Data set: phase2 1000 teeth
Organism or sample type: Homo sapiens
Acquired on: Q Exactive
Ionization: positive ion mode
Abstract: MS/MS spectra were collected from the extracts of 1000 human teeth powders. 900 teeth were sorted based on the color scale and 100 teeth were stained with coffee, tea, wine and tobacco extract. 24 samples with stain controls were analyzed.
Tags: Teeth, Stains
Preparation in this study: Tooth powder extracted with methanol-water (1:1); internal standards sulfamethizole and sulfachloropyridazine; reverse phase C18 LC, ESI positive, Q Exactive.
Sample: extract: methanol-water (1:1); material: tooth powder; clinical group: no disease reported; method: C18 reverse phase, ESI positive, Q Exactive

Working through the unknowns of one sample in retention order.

{"spectrum_id": 1, "rt_sec": 361, "charge": "1+", "pepmass": 482.4035, "mz_values": [89.0595, 133.0855, 177.1116, 195.1221, 239.1481, 283.1740, 315.1263], "intensity_values": [10000, 6362, 2025, 455, 418, 5815, 449], "ann": ["", "", "", "C8H19O5+", "C10H23O6+", "C12H27O7+", ""]}
Interpretation: Likely formula C25H52O7 ([M+NH4]+, ion C25H56NO7+). Likely class: Organooxygen compounds.
Candidates for C25H52O7 [M+NH4]+, with the chance of each: CCCCCCCCCCCCCOCCOCCOCCOCCOCCOCCO (0.27) | CCCCCCCCCCCC(C)OCCOCCOCCOCCOCCOCCO (in silico) (0.08) | something else (0.65)

{"spectrum_id": 2, "rt_sec": 362, "charge": "1+", "pepmass": 504.3220, "mz_values": [263.0457, 319.1081, 375.1708, 431.2330, 487.2954], "intensity_values": [2181, 4404, 10000, 4346, 2598], "ann": ["C13H12O4P+", "C17H20O4P+", "C21H28O4P+", "C25H36O4P+", "C29H44O4P+"]}
Interpretation: Tentatively CC(C)(C)c1cc2c(c(C(C)(C)C)c1)OP(=O)(O)Oc1c(cc(C(C)(C)C)cc1C(C)(C)C)C2 (C29H43O4P, [M+NH4]+).
Candidates for C29H43O4P [M+NH4]+, with the chance of each: CC(C)(C)c1cc2c(c(C(C)(C)C)c1)OP(=O)(O)Oc1c(cc(C(C)(C)C)cc1C(C)(C)C)C2 (0.63) | something else (0.37)

{"spectrum_id": 3, "rt_sec": 363, "charge": "1+", "pepmass": 438.3774, "mz_values": [89.0595, 107.0699, 133.0855, 151.0960, 177.1116, 195.1221, 239.1482, 315.1263], "intensity_values": [10000, 314, 7368, 673, 1096, 525, 7856, 533], "ann": ["", "", "", "C6H15O4+", "", "C8H19O5+", "C10H23O6+", ""]}
Interpretation: Likely formula C23H48O6 ([M+NH4]+, ion C23H52NO6+). Likely class: Organooxygen compounds.
Candidates for C23H48O6 [M+NH4]+, with the chance of each: 2-[2-[2-[2-(2-tridecoxyethoxy)ethoxy]ethoxy]ethoxy]ethanol, CCCCCCCCCCCCCOCCOCCOCCOCCOCCO (0.20) | CCCCCCCCCCCC(C)OCCOCCOCCOCCOCCO (in silico) (0.11) | something else (0.69)

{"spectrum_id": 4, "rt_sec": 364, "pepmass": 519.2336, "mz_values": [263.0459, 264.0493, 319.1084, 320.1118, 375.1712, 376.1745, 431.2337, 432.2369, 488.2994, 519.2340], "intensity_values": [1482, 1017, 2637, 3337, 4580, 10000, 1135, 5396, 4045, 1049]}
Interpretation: Composition C29H36NaO7+; not identified further. Another ion of the same compound would help confirm this. Much of the strong signal is not assigned to this ion.

{"spectrum_id": 5, "rt_sec": 364, "charge": "1+", "pepmass": 352.3197, "mz_values": [79.0542, 81.0698, 83.0854, 91.0539, 93.0697, 95.0853, 97.0648, 97.1009, 105.0696, 107.0853, 109.1009, 111.1165, 119.0852, 121.1008, 123.1165, 131.0852, 133.1008, 135.1165, 137.1321, 141.1270, 145.1007, 147.1162, 149.1321, 151.1478, 161.1321, 163.1479, 173.1319, 177.1635, 179.1426, 187.1478, 195.1737, 251.1998, 299.2720, 317.2828, 335.2933, 352.3202], "intensity_values": [820, 9678, 1890, 446, 954, 10000, 362, 1573, 471, 998, 5991, 533, 588, 1370, 3987, 464, 820, 1102, 2115, 1655, 403, 587, 685, 842, 1595, 340, 408, 443, 783, 543, 854, 535, 662, 1674, 9849, 2605], "ann": ["C6H7+", "C6H9+", "C6H11+", "C7H7+", "C7H9+", "C7H11+", "", "C7H13+", "C8H9+", "C8H11+", "C8H13+", "C8H15+", "C9H11+", "C9H13+", "C9H15+", "C10H11+", "C10H13+", "C10H15+", "C10H17+", "C9H17O+", "C11H13+", "C11H15+", "C11H17+", "C11H19+", "C12H17+", "", "C13H17+", "C13H21+", "C12H19O+", "C14H19+", "C13H23O+", "C16H27O2+", "C22H35+", "C22H37O+", "C22H39O2+", "precursor"]}
Interpretation: Tentatively the lipid FA 22:3 (C22H38O2, [M+NH4]+).

{"spectrum_id": 6, "rt_sec": 365, "pepmass": 350.3252, "mz_values": [89.0596, 95.0854, 107.0699, 109.1009, 133.0856, 151.0962], "intensity_values": [7534, 507, 450, 310, 1287, 10000], "ann": ["", "C7H11+", "C4H11O3+", "", "", "C6H15O4+"]}
Interpretation: [M+NH4]+ of C19H40O4; a weak lead is 2-[2-(2-tridecoxyethoxy)ethoxy]ethanol, CCCCCCCCCCCCCOCCOCCOCCO or something close to it. Likely class: Organooxygen compounds.
Candidates for C19H40O4 [M+NH4]+, with the chance of each: 2-[2-(2-tridecoxyethoxy)ethoxy]ethanol, CCCCCCCCCCCCCOCCOCCOCCO (0.58) | something else (0.42)

{"spectrum_id": 7, "rt_sec": 367, "charge": "1+", "pepmass": 526.4291, "mz_values": [81.0698, 83.0855, 85.1010, 88.0391, 89.0595, 95.0852, 97.1008, 98.9838, 106.0496, 109.1010, 123.1166, 133.0856, 149.0955, 155.0101, 173.0209, 177.1117, 184.0727, 315.1273, 327.1989, 341.3043, 354.2995, 421.2699, 509.4040], "intensity_values": [651, 374, 1409, 3499, 8086, 1316, 630, 712, 1881, 777, 320, 5874, 698, 2366, 607, 1306, 658, 2194, 1155, 10000, 702, 1071, 677], "ann": ["C6H9+", "", "C6H13+", "", "", "C7H11+", "C7H13+", "", "", "C8H13+", "", "", "C10H13O+", "", "", "", "", "", "", "", "", "", "C27H57O8+"]}
Interpretation: Ion formula probably C27H60NO8+.

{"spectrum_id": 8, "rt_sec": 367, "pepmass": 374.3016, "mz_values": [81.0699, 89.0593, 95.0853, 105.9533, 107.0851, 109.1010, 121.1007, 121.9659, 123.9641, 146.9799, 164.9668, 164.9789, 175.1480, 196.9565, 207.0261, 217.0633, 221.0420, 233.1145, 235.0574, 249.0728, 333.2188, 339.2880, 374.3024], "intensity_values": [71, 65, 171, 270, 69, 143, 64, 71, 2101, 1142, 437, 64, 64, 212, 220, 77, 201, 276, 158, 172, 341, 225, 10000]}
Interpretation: Composition C22H41NNaO2+; not identified further. Another ion of the same compound would help confirm this.

{"spectrum_id": 9, "rt_sec": 368, "charge": "1+", "pepmass": 479.2772, "mz_values": [81.0700, 85.1012, 89.0596, 95.0854, 107.0489, 109.1007, 121.0643, 121.1010, 123.0799, 133.0856, 135.0803, 149.0958, 163.1116, 193.1210, 215.1063, 259.1312, 259.1686, 283.1700, 301.1783, 311.1625, 329.1733, 479.2726], "intensity_values": [632, 466, 1586, 640, 804, 515, 1202, 508, 485, 929, 1515, 10000, 611, 566, 604, 1205, 1169, 459, 5732, 1343, 3157, 1282], "ann": ["C6H9+", "C6H13+", "", "C7H11+", "C7H7O+", "C8H13+", "C8H9O+", "C9H13+", "C8H11O+", "", "C9H11O+", "C10H13O+", "C11H15O+", "C12H17O2+", "C14H15O2+", "C16H19O3+", "C17H23O2+", "", "C19H25O3+", "C20H23O3+", "C20H25O4+", "precursor"]}
Interpretation: Likely formula C30H38O5 ([M+H]+, ion C30H39O5+).

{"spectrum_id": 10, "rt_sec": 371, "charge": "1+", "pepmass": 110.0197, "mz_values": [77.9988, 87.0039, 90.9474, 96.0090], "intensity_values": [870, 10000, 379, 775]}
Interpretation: Likely magnesium adduct ion: MgC2H4N3O+. A better scan would help confirm this.

{"spectrum_id": 11, "rt_sec": 373, "charge": "1+", "pepmass": 313.2723, "mz_values": [81.0698, 83.0855, 85.1011, 93.0698, 95.0853, 97.1010, 107.0852, 109.1009, 111.1165, 119.0853, 121.0647, 123.0436, 123.1166, 125.1321, 135.0800, 137.1322, 145.0647, 147.0800, 149.0958, 151.0751, 159.0796, 161.0965, 163.0748, 197.0802, 201.0908, 211.0747, 214.0615, 229.0853, 239.2364, 241.0846, 253.1219, 255.1005, 257.2472, 270.1234, 271.1319, 313.2717], "intensity_values": [3618, 3540, 2922, 601, 5371, 2712, 697, 3843, 1261, 1509, 1830, 919, 2158, 551, 1946, 1097, 643, 3267, 2113, 640, 775, 620, 4001, 582, 859, 1361, 1088, 9351, 812, 943, 1059, 1129, 1149, 1410, 8589, 10000], "ann": ["C6H9+", "C6H11+", "C6H13+", "C7H9+", "C7H11+", "C7H13+", "C8H11+", "C8H13+", "C8H15+", "C9H11+", "C8H9O+", "", "C9H15+", "C9H17+", "C9H11O+", "C10H17+", "", "", "C10H13O+", "", "", "", "", "", "", "", "", "", "C16H31O+", "", "", "", "C16H33O2+", "", "", "precursor"]}
Interpretation: Composition C19H37O3+; not identified further. Likely class: Fatty Acyls. A better scan would help confirm this.
Candidates for C19H36O3 [M+H]+, with the chance of each: CCCCCCCCC1OC1CCCCCCCC(=O)OC (0.12) | something else (0.88)

{"spectrum_id": 12, "rt_sec": 376, "charge": "1+", "pepmass": 325.2549, "mz_values": [77.0056, 81.0698, 83.0855, 91.0539, 93.0698, 95.0853, 97.1009, 107.0854, 109.0645, 109.1008, 111.1165, 121.1009, 123.1166, 125.1319, 133.1012, 135.1165, 137.1325, 149.1318, 151.1475, 163.1478, 165.1269, 165.1632, 177.1633, 179.1793, 191.1793, 209.1168, 219.2104, 237.1121, 275.2722, 284.1045, 289.2155, 295.1318, 307.2251, 309.1485, 310.1542, 325.2552], "intensity_values": [83, 786, 351, 148, 305, 1176, 442, 406, 159, 957, 202, 443, 652, 73, 80, 399, 296, 344, 227, 352, 163, 160, 185, 156, 119, 206, 150, 208, 455, 154, 142, 75, 376, 119, 342, 10000], "ann": ["C2H5OS+", "C6H9+", "C6H11+", "C7H7+", "C7H9+", "C7H11+", "C7H13+", "C8H11+", "C7H9O+", "C8H13+", "C8H15+", "C9H13+", "C9H15+", "C9H17+", "C10H13+", "C10H15+", "C10H17+", "C11H17+", "C11H19+", "C12H19+", "C11H17O+", "C12H21+", "C13H21+", "C13H23+", "C14H23+", "", "C16H27+", "", "C20H35+", "", "", "", "", "", "", "precursor"]}
Interpretation: Ion formula probably C20H37OS+.

{"spectrum_id": 13, "rt_sec": 377, "charge": "1+", "pepmass": 523.1943, "mz_values": [121.0281, 139.0386, 147.0801, 151.0387, 175.0750, 193.0854], "intensity_values": [4409, 2478, 377, 301, 1353, 10000], "ann": ["C7H5O2+", "C7H7O3+", "", "", "C11H11O2+", "C11H13O3+"]}
Interpretation: Ion formula probably C29H31O9+. Another ion of the same compound would help confirm this.

{"spectrum_id": 14, "rt_sec": 377, "charge": "1+", "pepmass": 545.1761, "mz_values": [215.0674, 233.0779, 287.1243, 305.1348, 425.1561, 545.1764], "intensity_values": [344, 457, 645, 10000, 6577, 1805], "ann": ["", "C11H14NaO4+", "C15H20NaO4+", "C15H22NaO5+", "C22H26NaO7+", "precursor"]}
Interpretation: Likely formula C29H30O9 ([M+Na]+, ion C29H30NaO9+).

{"spectrum_id": 15, "rt_sec": 378, "charge": "1+", "pepmass": 540.2209, "mz_values": [87.0439, 89.0595, 121.0281, 133.0856, 139.0387, 175.0749, 177.1116, 193.0854, 239.1494, 327.2001], "intensity_values": [314, 10000, 2257, 7222, 1354, 1104, 2207, 7085, 394, 3884], "ann": ["", "C4H9O2+", "C7H5O2+", "C6H13O3+", "C7H7O3+", "C11H11O2+", "C8H17O4+", "C11H13O3+", "", ""]}
Interpretation: Likely formula C29H30O9 ([M+NH4]+, ion C29H34NO9+). Another ion of the same compound would help confirm this.

{"spectrum_id": 16, "rt_sec": 378, "charge": "1+", "pepmass": 492.3220, "mz_values": [251.0459, 307.1080, 363.1710, 419.2333, 475.2958], "intensity_values": [4453, 5605, 10000, 3826, 1233], "ann": ["C12H12O4P+", "C16H20O4P+", "C20H28O4P+", "C24H36O4P+", "C28H44O4P+"]}
Interpretation: Tentatively bis(2,4-ditert-butylphenyl) hydrogen phosphate, CC(C)(C)c1ccc(OP(=O)(O)Oc2ccc(C(C)(C)C)cc2C(C)(C)C)c(C(C)(C)C)c1 (C28H43O4P, [M+NH4]+). Likely class: Organic phosphoric acids and derivatives.
Candidates for C28H43O4P [M+NH4]+, with the chance of each: bis(2,4-ditert-butylphenyl) hydrogen phosphate, CC(C)(C)c1ccc(OP(=O)(O)Oc2ccc(C(C)(C)C)cc2C(C)(C)C)c(C(C)(C)C)c1 (0.64) | bis(2,6-ditert-butylphenyl) hydrogen phosphate, CC(C)(C)c1cccc(C(C)(C)C)c1OP(=O)(O)Oc1c(C(C)(C)C)cccc1C(C)(C)C (0.04) | bis(3,5-ditert-butylphenyl) hydrogen phosphate, CC(C)(C)c1cc(OP(=O)(O)Oc2cc(C(C)(C)C)cc(C(C)(C)C)c2)cc(C(C)(C)C)c1 (0.03) | something else (0.29)
